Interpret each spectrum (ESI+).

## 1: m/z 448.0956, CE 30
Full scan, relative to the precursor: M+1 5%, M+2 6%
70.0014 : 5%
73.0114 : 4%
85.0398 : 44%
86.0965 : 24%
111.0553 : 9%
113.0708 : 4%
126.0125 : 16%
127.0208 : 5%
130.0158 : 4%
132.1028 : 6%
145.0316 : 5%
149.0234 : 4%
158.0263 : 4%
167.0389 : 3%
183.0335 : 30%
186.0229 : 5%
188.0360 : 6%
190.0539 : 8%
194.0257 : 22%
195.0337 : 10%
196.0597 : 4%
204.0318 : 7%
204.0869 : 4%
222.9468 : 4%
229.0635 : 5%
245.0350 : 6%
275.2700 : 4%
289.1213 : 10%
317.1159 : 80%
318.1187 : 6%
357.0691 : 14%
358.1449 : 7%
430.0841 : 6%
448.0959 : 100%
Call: By mass alone: 113.0708 C5H9N2O+, 111.0553 C5H7N2O+, 86.0965 C5H12N+, 85.0398 C3H5N2O+. Commonly read as 86.0965 (leucine or isoleucine immonium), though other structures fit. Tentative formulas, best first: C15H22N5O7S2+ (score 0.16, explains 93%). RT = 1.6 min

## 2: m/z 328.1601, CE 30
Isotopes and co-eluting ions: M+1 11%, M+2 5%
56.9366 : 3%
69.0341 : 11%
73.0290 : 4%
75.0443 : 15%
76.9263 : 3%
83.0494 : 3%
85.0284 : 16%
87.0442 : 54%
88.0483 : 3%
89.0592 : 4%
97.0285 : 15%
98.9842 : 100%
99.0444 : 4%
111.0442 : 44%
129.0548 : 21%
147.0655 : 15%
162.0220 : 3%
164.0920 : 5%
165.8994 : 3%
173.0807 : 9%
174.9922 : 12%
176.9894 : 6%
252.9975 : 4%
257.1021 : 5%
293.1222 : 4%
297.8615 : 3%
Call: Likely formula C12H22O9 ([M+NH4]+, ion C12H26NO9+). (p = 0.88). RT = 1.7 min

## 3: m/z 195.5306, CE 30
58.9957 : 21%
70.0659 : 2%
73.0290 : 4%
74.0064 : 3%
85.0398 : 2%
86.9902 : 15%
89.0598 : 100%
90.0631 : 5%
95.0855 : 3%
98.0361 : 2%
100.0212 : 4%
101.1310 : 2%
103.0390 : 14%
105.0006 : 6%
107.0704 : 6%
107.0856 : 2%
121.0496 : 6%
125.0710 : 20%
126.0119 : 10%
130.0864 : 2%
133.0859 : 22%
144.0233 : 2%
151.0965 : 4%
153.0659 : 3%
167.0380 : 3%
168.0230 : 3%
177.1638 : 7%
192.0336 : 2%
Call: Not annotated. The spectrum may be mixed. RT = 1.9 min

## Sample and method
Mass spectrometer: Thermo Scientific Q Exactive Plus
MassIVE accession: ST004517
